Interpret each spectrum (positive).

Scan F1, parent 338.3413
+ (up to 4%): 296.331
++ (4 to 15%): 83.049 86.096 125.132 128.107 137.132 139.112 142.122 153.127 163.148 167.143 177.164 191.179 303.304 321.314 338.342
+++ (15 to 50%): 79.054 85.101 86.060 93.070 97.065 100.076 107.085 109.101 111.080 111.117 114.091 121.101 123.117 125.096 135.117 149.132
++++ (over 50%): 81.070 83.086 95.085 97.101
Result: C22H44NO+; most likely C22H43NO as [M+H]+. No structure assigned. Class: Fatty Acyls. RT = 321 s.
Peaks:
- 79.054 = C6H7+
- 81.070 = C6H9+
- 83.049 = C5H7O+
- 83.086 = C6H11+
- 85.101 = C6H13+
- 86.060 = C4H8NO+
- 86.096 = C5H12N+
- 93.070 = C7H9+
- 95.085 = C7H11+
- 97.065 = C6H9O+
- 97.101 = C7H13+
- 100.076 = C5H10NO+
- 107.085 = C8H11+
- 109.101 = C8H13+
- 111.080 = C7H11O+
- 111.117 = C8H15+
- 114.091 = C6H12NO+
- 121.101 = C9H13+
- 123.117 = C9H15+
- 125.096 = C8H13O+
- 125.132 = C9H17+
- 128.107 = C7H14NO+
- 135.117 = C10H15+
- 137.132 = C10H17+
- 139.112 = C9H15O+ (C13H29N lost)
- 142.122 = C8H16NO+ (C14H28 lost)
- 149.132 = C11H17+ (C11H27NO lost)
- 153.127 = C10H17O+ (C12H27N lost)
- 163.148 = C12H19+ (C10H25NO lost)
- 167.143 = C11H19O+ (C11H25N lost)
- 177.164 = C13H21+ (C9H23NO lost)
- 303.304 = C22H39+ (H2O + NH3 lost)
- 321.314 = C22H41O+ (NH3 lost)
- 338.342 = precursor

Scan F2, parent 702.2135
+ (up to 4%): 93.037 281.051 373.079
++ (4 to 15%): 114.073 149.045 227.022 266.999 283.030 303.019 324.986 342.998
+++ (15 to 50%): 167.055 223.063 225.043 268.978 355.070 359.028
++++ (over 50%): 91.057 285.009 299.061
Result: Reads as siloxane background ion. RT = 323 s

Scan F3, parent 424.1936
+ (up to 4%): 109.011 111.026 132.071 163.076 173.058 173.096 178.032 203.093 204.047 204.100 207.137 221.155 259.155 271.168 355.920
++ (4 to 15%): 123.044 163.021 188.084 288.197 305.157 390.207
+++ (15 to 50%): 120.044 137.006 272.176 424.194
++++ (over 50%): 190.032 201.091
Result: Formula candidates: C25H30NO3S+ (92% of fragment height). Assuming C25H30NO3S+: peaks explained: 390.207 C25H28NO3+, 305.157 C18H25O2S+, 288.197 C18H26NO2+, 201.091 C13H13O2+, 190.032 C10H8NOS+, 163.021 C9H7OS+, 137.006 C7H5OS+, 123.044 C7H7O2+, 120.044 C7H6NO+. RT = 331 s

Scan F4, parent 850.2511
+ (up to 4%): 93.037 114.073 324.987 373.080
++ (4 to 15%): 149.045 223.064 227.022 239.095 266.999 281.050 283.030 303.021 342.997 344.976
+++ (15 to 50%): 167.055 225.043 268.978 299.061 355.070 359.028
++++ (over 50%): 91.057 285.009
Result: Reads as siloxane background ion. RT = 365 s

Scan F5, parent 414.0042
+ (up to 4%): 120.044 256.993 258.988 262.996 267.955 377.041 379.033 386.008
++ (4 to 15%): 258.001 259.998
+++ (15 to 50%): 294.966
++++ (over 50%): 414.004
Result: Best ion formula, uncertain: C20H12Cl2N3OS+. The selected precursor is its M+2 isotope peak. RT = 402 s

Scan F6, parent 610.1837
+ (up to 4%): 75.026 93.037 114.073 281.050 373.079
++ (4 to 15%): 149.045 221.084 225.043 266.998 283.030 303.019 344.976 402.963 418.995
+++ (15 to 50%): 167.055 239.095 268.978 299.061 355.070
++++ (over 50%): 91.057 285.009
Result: Reads as siloxane background ion. RT = 407 s

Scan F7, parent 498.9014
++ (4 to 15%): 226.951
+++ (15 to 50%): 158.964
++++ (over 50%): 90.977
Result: Likely salt cluster ion: C7H3O10F6Na6+. RT = 462 s

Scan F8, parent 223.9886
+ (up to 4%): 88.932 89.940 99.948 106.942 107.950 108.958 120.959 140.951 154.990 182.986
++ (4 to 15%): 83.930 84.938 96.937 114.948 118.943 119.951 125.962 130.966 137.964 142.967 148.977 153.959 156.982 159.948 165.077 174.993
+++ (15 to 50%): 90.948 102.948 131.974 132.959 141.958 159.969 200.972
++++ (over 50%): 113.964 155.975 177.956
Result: Reads as inorganic or metal-containing ion. RT = 464 s

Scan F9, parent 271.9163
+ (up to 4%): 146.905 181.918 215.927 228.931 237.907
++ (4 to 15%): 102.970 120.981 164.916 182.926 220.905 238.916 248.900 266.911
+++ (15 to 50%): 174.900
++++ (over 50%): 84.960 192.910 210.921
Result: Reads as inorganic or metal-containing ion. RT = 466 s

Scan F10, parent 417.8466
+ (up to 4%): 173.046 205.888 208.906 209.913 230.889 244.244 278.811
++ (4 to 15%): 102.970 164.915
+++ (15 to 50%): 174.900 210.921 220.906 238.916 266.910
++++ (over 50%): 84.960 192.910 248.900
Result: Reads as inorganic or metal-containing ion. RT = 468 s

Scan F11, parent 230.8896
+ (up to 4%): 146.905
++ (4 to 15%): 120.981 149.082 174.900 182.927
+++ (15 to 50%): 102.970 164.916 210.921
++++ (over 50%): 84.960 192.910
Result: Reads as inorganic or metal-containing ion. RT = 468 s

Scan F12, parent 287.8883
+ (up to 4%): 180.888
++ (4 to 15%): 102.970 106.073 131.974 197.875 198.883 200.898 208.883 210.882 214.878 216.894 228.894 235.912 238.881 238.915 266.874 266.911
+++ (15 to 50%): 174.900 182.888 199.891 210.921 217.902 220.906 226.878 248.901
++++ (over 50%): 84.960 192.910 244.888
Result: Reads as inorganic or metal-containing ion. RT = 468 s

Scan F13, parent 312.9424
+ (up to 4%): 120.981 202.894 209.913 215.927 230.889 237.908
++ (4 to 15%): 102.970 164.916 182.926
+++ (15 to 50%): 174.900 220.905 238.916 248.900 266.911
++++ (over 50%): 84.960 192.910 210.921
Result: Reads as inorganic or metal-containing ion. RT = 469 s

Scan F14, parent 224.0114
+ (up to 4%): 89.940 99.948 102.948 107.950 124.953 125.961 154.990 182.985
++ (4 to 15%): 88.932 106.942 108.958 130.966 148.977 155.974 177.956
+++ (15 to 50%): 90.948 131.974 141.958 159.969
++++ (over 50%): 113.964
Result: Reads as inorganic or metal-containing ion. RT = 469 s

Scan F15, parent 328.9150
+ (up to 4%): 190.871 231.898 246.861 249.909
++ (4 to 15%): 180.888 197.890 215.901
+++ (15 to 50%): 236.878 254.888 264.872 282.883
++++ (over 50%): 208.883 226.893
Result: Reads as inorganic or metal-containing ion. RT = 469 s

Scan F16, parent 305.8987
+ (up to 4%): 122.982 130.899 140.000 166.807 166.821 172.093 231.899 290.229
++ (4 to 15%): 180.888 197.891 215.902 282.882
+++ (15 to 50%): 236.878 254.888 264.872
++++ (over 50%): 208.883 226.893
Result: Reads as inorganic or metal-containing ion. RT = 470 s

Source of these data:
Organism: Pseudomonas
Mass spectrometer: Q Exactive
Sample metadata: method: collision energy 40; fraction: 21
Project: Fractions Pseudomonas
Tags: Bioactivity guided fractionation
Repository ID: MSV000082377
